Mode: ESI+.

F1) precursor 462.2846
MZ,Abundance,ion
67.055,11,C5H7+
73.029,16,C3H5O2+
76.039,31,C2H6NO2+
79.054,7,C6H7+
81.070,15,C6H9+
85.065,11,C5H9O+
87.044,15,C4H7O2+
89.060,51,
93.070,30,C7H9+
95.085,19,C7H11+
105.070,13,C8H9+
109.101,11,C8H13+
119.085,34,C9H11+
120.081,13,C8H10N+
121.065,6,C8H9O+
121.101,13,C9H13+
133.086,28,
135.117,9,C10H15+
137.062,10,
145.101,11,C11H13+
147.116,11,C11H15+
161.132,12,C12H17+
173.096,7,C12H13O+
174.072,6,
209.132,78,C16H17+
211.148,12,C16H19+
223.148,11,C17H19+
287.139,10,
299.137,10,C14H21NO6+•
315.209,31,C24H27+
333.221,100,C24H29O+
334.224,13,
351.233,21,
408.253,15,C26H34NO3+
418.215,13,
426.263,16,C26H36NO4+
What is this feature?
Likely formula C26H39NO6 ([M+H]+, ion C26H40NO6+). Retention time: 4.3 min.

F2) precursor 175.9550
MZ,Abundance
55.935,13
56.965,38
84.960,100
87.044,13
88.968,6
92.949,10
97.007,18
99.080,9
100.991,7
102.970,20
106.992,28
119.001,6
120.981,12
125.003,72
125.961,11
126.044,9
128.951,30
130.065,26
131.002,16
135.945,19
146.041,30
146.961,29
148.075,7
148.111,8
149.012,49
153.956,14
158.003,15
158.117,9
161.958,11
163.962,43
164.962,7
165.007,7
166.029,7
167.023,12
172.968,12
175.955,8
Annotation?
Unknown. Retention time: 1.6 min.

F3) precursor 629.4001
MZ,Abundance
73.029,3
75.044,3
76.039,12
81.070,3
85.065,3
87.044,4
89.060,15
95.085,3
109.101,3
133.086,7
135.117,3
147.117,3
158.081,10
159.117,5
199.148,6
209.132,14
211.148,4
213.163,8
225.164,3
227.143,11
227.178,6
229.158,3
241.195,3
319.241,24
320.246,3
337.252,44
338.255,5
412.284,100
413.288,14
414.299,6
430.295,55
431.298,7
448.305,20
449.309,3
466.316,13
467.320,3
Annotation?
Small ions: 159.117 C12H15+, 158.081 C7H12NO3+, 89.060 C4H9O2+, 76.039 C2H6NO2+. Retention time: 4.4 min.

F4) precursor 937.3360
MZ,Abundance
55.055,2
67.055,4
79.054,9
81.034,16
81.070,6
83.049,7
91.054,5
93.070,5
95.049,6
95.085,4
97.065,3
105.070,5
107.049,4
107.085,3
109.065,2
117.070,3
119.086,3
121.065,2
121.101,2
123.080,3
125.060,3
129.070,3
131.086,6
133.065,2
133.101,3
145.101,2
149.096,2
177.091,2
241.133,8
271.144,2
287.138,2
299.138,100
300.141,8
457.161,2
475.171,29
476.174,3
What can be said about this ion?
Small ions: 131.086 C10H11+, 105.070 C8H9+, 95.049 C6H7O+, 91.054 C7H7+, 83.049 C5H7O+, 81.070 C6H9+, 81.034 C5H5O+, 79.054 C6H7+. Retention time: 4.5 min.

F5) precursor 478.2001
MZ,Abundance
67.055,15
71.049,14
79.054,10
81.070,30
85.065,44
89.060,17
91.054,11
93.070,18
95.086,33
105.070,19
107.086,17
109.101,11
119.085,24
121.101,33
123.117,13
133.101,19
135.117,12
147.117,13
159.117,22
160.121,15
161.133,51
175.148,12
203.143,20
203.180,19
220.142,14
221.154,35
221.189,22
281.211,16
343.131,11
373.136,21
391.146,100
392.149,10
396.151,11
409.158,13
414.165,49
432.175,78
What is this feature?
Small ions: 161.133 C12H17+, 159.117 C12H15+, 147.117 C11H15+, 135.117 C10H15+, 123.117 C9H15+, 121.101 C9H13+, 119.085 C9H11+, 109.101 C8H13+, 107.086 C8H11+, 105.070 C8H9+, 95.086 C7H11+, 93.070 C7H9+, 91.054 C7H7+, 89.060 C4H9O2+, 85.065 C5H9O+, 81.070 C6H9+, 79.054 C6H7+, 71.049 C4H7O+, 67.055 C5H7+. Often a marker: 89.060 (polyethylene glycol unit); isomers are possible. Retention time: 5.2 min.

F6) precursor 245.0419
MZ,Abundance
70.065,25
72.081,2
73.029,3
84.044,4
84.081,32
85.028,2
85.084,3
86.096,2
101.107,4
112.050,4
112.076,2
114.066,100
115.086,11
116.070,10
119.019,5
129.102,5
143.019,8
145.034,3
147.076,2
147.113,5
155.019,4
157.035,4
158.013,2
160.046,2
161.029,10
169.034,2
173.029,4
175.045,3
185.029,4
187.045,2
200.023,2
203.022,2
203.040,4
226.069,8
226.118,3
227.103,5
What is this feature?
Small ions: 116.070 C5H10NO2+, 114.066 C4H8N3O+, 84.081 C5H10N+, 70.065 C4H8N+. Often a marker: 84.081 (lysine or pipecolate immonium), 70.065 (proline immonium); isomers are possible. Retention time: 0.3 min.

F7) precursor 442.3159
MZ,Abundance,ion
55.055,8,C4H7+
59.050,36,C3H7O+
67.055,10,C5H7+
69.070,9,C5H9+
71.049,21,C4H7O+
73.029,30,C3H5O2+
73.065,27,C4H9O+
79.054,8,C6H7+
81.070,35,C6H9+
83.086,8,C6H11+
85.028,10,C4H5O2+
87.044,28,C4H7O2+
89.060,100,
91.054,13,C7H7+
93.070,10,C7H9+
95.085,35,C7H11+
103.039,8,C4H7O3+
107.085,9,C8H11+
109.101,13,C8H13+
119.085,26,C9H11+
121.101,10,C9H13+
133.086,54,
133.101,19,
143.107,23,C8H15O2+
145.101,9,C11H13+
147.117,9,C11H15+
156.139,11,C9H18NO+
159.116,8,C12H15+
161.133,8,C12H17+
177.112,10,
321.166,8,
353.247,37,C24H33O2+
371.258,25,C24H35O3+
381.187,7,
382.152,8,
389.267,46,C24H37O4+
What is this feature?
Tentative composition C24H44NO6+. Retention time: 4.4 min.

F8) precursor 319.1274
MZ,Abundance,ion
58.042,6,
72.081,8,C4H10N+
73.029,28,C3H5O2+
80.055,14,
86.096,34,C5H12N+
87.044,7,C4H7O2+
89.060,84,C4H9O2+
90.063,7,
102.067,13,
124.080,6,
130.065,19,C9H8N+
132.081,32,C9H10N+
133.086,36,
144.081,37,C10H10N+
145.084,7,
159.092,100,C10H11N2+
160.095,16,
162.008,7,
170.060,24,C11H8NO+
177.112,8,
188.070,13,C11H10NO2+
205.097,7,C11H13N2O2+
219.043,6,
226.074,6,
229.097,10,C13H13N2O2+
241.097,36,C14H13N2O2+
255.112,11,C15H15N2O2+
256.097,22,C15H14NO3+
273.159,9,
283.107,36,C16H15N2O3+
296.145,14,
298.089,7,
301.117,11,C16H17N2O4+
301.154,41,
302.102,7,C16H16NO5+
302.157,14,
Which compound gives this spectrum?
Likely formula C16H18N2O5 ([M+H]+, ion C16H19N2O5+). A better scan would help confirm this. Retention time: 2.9 min.
Candidates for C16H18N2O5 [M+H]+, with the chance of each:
  C=CC1=C(C)C(=O)NC1(O)C=C1NC(=O)C(CCC(=O)O)=C1C: 15%
  C=CC1=C(C)C(=O)NC1=CC1(O)NC(=O)C(CCC(=O)O)=C1C: 7%
  C=CC1=C(C)C(O)(C=C2NC(=O)C(CCC(=O)O)=C2C)NC1=O: 4%
  none of these: 74%

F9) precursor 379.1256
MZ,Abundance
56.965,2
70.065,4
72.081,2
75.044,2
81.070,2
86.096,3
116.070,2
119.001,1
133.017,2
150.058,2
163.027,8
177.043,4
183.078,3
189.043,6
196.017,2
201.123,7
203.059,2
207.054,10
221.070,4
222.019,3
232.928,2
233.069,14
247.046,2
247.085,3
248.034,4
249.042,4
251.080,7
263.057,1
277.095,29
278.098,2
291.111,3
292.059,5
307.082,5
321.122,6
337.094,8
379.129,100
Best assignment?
Likely metal adduct ion. Retention time: 2.1 min.

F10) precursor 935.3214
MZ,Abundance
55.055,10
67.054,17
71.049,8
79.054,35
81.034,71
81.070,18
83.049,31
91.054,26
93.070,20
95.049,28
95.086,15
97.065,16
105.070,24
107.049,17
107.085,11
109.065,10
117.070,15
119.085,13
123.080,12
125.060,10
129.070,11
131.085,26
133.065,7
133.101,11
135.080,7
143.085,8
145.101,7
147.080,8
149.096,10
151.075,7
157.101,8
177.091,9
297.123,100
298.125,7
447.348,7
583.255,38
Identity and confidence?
Small ions: 157.101 C12H13+, 149.096 C10H13O+, 145.101 C11H13+, 143.085 C11H11+, 135.080 C9H11O+, 131.085 C10H11+, 129.070 C10H9+, 125.060 C7H9O2+, 123.080 C8H11O+, 119.085 C9H11+, 117.070 C9H9+, 109.065 C7H9O+, 107.085 C8H11+, 107.049 C7H7O+, 105.070 C8H9+, 97.065 C6H9O+, 95.086 C7H11+, 95.049 C6H7O+, 93.070 C7H9+, 91.054 C7H7+, 83.049 C5H7O+, 81.070 C6H9+, 81.034 C5H5O+, 79.054 C6H7+, 71.049 C4H7O+, 67.054 C5H7+, 55.055 C4H7+. Often a marker: 91.054 (benzyl or tropylium); isomers are possible. Retention time: 4.3 min.

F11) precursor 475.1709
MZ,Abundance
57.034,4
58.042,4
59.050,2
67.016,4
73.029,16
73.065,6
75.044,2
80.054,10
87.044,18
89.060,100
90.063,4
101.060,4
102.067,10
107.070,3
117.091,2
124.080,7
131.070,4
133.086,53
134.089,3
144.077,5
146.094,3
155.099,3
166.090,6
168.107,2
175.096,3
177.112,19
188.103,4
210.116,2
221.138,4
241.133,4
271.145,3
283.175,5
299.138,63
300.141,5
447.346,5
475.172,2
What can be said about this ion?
Neutral losses: C6H8O6 to 299.138. Small ions: 89.060 C4H9O2+, 87.044 C4H7O2+, 73.065 C4H9O+, 73.029 C3H5O2+. Often a marker: 89.060 (polyethylene glycol unit); isomers are possible. Retention time: 3.8 min.

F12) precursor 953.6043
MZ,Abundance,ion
55.055,10,C4H7+
67.054,15,C5H7+
69.070,6,C5H9+
71.049,7,C4H7O+
79.054,34,C6H7+
81.034,63,C5H5O+
81.070,19,C6H9+
83.049,30,C5H7O+
91.054,23,C7H7+
93.070,20,C7H9+
95.049,23,C6H7O+
95.085,15,C7H11+
97.065,12,C6H9O+
105.070,26,C8H9+
107.049,14,C7H7O+
107.085,10,C8H11+
109.065,7,C7H9O+
117.070,13,C9H9+
119.085,10,C9H11+
121.065,8,C8H9O+
121.101,8,C9H13+
123.081,11,C8H11O+
125.060,8,C7H9O2+
129.070,10,C10H9+
131.085,22,C10H11+
133.065,8,C9H9O+
133.101,10,
143.085,8,C11H11+
149.096,8,C10H13O+
151.075,6,C9H11O2+
157.101,8,C12H13+
159.117,8,C12H15+
175.112,6,C12H15O+
177.091,8,C11H13O2+
488.298,100,C26H43NNaO6+
489.301,10,
Identity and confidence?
[2M+Na]+ of C26H43NO6; best candidate, uncertain: glycocholic acid, CC(CCC(=O)NCC(=O)O)C1CCC2C3C(O)CC4CC(O)CCC4(C)C3CC(O)C12C. Likely class: Steroids and steroid derivatives. This ion alone may not settle the call. Retention time: 4.5 min.

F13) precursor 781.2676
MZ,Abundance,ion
55.055,18,C4H7+
67.055,23,C5H7+
73.029,13,C3H5O2+
79.054,55,C6H7+
81.034,80,C5H5O+
81.070,34,C6H9+
83.049,46,C5H7O+
87.044,22,C4H7O2+
89.060,64,C4H9O2+
91.054,35,C7H7+
93.070,30,C7H9+
95.049,39,C6H7O+
95.085,22,C7H11+
97.065,19,C6H9O+
105.070,28,C8H9+
107.049,24,C7H7O+
107.085,16,C8H11+
109.065,12,C7H9O+
117.069,13,C9H9+
119.085,14,C9H11+
123.081,22,C8H11O+
125.060,14,C7H9O2+
129.070,14,C10H9+
131.086,32,C10H11+
133.086,36,
133.101,15,
143.085,13,C11H11+
145.101,13,C11H13+
149.097,12,C10H13O+
157.101,21,C12H13+
275.116,23,C16H16N2NaO+
297.121,12,C15H18N2NaO3+
309.120,39,
319.105,15,
605.237,100,C33H34N4NaO6+
606.241,19,
Best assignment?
Tentative composition C39H42N4NaO12+. This ion alone may not settle the call. Retention time: 4.7 min.

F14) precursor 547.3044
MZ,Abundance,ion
71.049,5,C4H7O+
73.029,8,C3H5O2+
73.065,5,C4H9O+
80.054,4,
85.065,3,
87.044,27,C4H7O2+
89.060,100,C4H9O2+
90.063,4,
99.044,3,
102.068,2,
113.060,3,
117.091,3,
119.085,4,
126.022,21,C2H8NO3S+
131.070,4,C6H11O3+
133.086,51,
134.089,3,
163.027,3,
175.096,3,
177.112,12,C8H17O4+
207.054,3,
208.064,4,C7H14NO4S+
209.132,5,
221.138,3,
223.148,7,
233.070,4,
315.210,12,C16H31N2O2S+
333.221,21,
334.223,3,
351.232,10,
447.347,4,
458.235,9,C26H36NO4S+
476.246,10,C26H38NO5S+
494.256,4,C26H40NO6S+
524.266,7,
524.768,3,
Best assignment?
Likely formula C26H43NO8S ([M+NH4]+, ion C26H47N2O8S+). A better scan would help confirm this. Retention time: 3.6 min.
Candidates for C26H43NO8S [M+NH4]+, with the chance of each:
  CC(C=CC(=O)NCCS(=O)(=O)O)C1CCC2C3C(O)C(O)C4CC(O)CCC4(C)C3CC(O)C12C: 16%
  none of these: 84%

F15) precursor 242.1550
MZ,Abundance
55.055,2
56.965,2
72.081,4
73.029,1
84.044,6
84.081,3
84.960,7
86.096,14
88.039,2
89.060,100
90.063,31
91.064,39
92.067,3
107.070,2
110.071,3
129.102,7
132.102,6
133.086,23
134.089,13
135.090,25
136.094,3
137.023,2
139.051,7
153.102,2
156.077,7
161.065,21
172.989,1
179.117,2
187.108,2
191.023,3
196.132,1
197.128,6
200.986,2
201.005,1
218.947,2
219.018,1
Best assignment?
Small ions: 84.044 C4H6NO+. Retention time: 0.8 min.

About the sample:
Sample origin: Homo sapiens
MS platform: Q Exactive
Study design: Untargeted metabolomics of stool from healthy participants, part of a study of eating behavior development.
Extract: ethanol-water (9:1)
Clinical group: healthy
Method: C18 RP-UHPLC, Q Exactive, positive mode
Material: stool
Data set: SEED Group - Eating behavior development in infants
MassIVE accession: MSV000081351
